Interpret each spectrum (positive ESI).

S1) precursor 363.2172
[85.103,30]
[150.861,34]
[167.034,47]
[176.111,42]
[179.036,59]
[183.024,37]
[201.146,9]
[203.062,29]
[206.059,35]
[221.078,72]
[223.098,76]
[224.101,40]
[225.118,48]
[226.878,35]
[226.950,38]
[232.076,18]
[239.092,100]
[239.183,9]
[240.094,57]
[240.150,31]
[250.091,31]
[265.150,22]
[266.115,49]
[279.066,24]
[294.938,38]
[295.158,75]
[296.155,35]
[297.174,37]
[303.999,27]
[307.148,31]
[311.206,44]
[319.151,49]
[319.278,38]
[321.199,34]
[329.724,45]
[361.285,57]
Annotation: Best ion formula, uncertain: C21H31O5+. Some main peaks are unassigned, so the spectrum may be mixed. RT = 439 s

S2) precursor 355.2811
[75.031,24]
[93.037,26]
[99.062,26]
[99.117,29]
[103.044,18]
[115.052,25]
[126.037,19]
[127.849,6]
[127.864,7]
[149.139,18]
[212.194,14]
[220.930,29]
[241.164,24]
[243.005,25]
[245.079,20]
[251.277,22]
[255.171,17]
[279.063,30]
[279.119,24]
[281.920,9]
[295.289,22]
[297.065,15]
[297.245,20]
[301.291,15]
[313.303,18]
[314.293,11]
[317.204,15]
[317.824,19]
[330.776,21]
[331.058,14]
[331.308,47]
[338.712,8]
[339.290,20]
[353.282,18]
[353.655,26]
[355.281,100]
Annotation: Best ion formula, uncertain: C21H39O4+. This scan alone may not settle the call. Some main peaks are unassigned, so the spectrum may be mixed. RT = 440 s

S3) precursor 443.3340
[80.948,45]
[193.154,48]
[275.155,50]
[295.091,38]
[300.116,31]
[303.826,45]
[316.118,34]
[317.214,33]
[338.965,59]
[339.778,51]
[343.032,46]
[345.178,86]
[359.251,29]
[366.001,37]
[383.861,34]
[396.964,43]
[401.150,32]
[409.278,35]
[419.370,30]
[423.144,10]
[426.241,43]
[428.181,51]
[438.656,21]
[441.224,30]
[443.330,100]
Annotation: Best ion formula, uncertain: C23H48NaO6+. This ion alone may not settle the call. Some main peaks are unassigned, so the spectrum may be mixed. RT = 441 s

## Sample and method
Species named by the depositors: Homo sapiens
MS platform: maXis
Preparation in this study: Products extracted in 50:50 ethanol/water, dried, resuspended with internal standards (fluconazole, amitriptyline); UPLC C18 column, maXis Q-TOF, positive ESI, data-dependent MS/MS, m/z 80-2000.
Study design: Personal beauty products brought in by volunteers were analysed by LC-MS/MS to catalogue ingredients that later appear on skin. The products were sampled before the study (T0) and when volunteers returned to their normal routine (weeks 7-9). Each run is one product from one volunteer.
Method: UPLC-Q-TOF maXis positive mode
Material: personal beauty product
Data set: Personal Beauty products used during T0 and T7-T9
